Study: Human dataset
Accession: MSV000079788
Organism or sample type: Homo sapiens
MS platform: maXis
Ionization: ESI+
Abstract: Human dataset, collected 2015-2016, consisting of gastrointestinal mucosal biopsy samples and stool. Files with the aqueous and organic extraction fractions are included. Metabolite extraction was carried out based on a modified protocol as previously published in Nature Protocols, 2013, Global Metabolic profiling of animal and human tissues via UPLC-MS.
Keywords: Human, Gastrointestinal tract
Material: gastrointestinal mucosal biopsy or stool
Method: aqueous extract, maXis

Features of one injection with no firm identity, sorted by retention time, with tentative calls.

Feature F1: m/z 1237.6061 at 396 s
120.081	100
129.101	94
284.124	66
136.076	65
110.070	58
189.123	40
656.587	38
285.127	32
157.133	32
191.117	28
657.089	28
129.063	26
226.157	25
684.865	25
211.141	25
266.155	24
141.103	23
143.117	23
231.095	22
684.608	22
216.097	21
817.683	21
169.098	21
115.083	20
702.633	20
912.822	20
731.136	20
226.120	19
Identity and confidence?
Low-mass fragments fit 136.076 C8H10NO+.

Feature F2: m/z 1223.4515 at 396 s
129.102	100
120.079	84
136.076	58	C8H10NO+
284.122	56
201.124	42	C9H17N2O3+
191.118	36	C11H15N2O+
189.124	36	C8H17N2O3+
110.071	33	C5H8N3+
203.102	30
242.150	29
143.117	29	C7H15N2O+
685.110	28
226.153	28
121.085	27
656.838	26
219.114	26
183.147	25
656.346	25
227.101	25
198.126	24	C14H16N+
240.093	24
369.211	23
298.170	23
245.075	23
397.204	22
126.054	21	C6H8NO2+
252.177	20
654.828	20
What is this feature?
Best ion formula, uncertain: C51H75N12O17S3+. Confidence 0.52.

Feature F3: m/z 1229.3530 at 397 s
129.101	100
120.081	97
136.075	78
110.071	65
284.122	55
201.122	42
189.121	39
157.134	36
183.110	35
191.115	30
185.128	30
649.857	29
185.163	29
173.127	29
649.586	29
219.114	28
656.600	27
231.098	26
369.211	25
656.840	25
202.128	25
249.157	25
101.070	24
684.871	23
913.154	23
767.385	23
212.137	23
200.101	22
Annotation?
Low-mass fragments fit 157.134 C8H17N2O+, 101.070 C4H9N2O+.

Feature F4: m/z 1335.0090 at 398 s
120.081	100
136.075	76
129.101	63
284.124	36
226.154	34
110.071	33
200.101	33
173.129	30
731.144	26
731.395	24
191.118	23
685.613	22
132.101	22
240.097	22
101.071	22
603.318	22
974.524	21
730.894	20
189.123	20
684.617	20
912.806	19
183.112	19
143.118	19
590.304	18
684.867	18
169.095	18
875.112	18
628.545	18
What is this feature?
Low-mass fragments fit 143.118 C7H15N2O+, 101.071 C4H9N2O+.

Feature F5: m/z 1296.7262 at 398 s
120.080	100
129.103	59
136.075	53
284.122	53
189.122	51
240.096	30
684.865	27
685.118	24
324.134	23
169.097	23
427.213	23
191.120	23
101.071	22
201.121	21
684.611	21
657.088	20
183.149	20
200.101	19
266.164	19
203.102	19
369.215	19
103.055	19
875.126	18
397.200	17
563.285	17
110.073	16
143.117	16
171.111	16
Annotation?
Low-mass fragments fit 103.055 C8H7+, 101.071 C4H9N2O+.

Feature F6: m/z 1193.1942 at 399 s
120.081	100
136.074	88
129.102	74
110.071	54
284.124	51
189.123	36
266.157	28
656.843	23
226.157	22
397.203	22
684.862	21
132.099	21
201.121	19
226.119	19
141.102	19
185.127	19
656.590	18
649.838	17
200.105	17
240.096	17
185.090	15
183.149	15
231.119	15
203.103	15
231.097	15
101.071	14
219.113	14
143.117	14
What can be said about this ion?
Low-mass fragments fit 141.102 C7H13N2O+, 101.071 C4H9N2O+.

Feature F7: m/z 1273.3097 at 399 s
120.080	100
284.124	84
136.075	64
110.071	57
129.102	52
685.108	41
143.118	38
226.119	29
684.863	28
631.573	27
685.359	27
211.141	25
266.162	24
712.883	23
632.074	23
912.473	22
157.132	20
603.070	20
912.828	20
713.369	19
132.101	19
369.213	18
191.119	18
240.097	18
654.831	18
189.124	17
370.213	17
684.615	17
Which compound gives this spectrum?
Low-mass fragments fit 143.118 C7H15N2O+.

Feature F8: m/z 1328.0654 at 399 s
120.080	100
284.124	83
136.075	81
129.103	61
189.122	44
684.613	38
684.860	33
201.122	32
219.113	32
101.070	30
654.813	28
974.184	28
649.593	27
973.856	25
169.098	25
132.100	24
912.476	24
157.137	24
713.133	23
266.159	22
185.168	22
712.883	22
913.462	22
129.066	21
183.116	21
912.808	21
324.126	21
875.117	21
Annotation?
Low-mass fragments fit 101.070 C4H9N2O+.

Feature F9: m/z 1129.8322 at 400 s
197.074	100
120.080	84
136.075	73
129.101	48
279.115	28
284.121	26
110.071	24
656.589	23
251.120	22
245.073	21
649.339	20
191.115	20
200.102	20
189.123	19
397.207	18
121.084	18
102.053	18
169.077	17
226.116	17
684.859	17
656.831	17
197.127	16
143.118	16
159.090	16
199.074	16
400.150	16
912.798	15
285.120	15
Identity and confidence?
Low-mass fragments fit 143.118 C7H15N2O+.

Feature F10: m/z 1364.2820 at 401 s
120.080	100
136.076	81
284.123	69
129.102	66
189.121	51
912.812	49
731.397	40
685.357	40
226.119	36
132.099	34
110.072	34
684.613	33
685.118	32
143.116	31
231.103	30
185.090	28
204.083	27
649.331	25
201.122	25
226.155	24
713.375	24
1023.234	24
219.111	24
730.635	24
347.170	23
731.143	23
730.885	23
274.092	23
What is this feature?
Low-mass fragments fit 136.076 C8H10NO+.

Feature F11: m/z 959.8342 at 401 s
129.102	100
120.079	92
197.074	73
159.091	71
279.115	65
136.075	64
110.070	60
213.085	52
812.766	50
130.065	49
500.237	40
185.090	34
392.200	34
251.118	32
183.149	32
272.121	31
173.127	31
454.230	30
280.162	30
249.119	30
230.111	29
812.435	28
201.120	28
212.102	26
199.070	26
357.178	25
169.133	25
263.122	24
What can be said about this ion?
Low-mass fragments fit 130.065 C9H8N+.

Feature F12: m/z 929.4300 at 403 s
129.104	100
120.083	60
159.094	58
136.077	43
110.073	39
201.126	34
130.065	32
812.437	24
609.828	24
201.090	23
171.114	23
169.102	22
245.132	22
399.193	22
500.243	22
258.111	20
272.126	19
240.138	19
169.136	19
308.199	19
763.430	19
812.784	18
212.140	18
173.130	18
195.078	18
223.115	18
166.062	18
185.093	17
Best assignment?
Low-mass fragments fit 169.102 C13H13+, 130.065 C9H8N+.

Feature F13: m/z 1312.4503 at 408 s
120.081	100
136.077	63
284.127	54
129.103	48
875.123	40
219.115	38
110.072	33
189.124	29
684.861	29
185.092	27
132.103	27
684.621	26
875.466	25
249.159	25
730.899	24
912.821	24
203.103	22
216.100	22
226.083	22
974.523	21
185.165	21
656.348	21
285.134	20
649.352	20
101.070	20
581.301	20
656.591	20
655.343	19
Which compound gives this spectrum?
Low-mass fragments fit 101.070 C4H9N2O+.

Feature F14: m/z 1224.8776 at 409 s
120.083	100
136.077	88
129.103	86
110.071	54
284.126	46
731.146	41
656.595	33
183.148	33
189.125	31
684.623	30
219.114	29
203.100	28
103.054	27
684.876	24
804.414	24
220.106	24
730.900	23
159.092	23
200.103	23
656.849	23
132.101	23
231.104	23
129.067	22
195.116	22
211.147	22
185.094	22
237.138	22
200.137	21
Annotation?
Low-mass fragments fit 103.054 C8H7+.

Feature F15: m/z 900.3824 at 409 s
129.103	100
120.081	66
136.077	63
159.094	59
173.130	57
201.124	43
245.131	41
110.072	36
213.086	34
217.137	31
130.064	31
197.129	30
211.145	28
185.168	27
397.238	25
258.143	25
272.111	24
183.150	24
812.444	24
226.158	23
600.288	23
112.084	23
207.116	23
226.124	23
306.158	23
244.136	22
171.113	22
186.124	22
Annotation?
Low-mass fragments fit 130.064 C9H8N+.
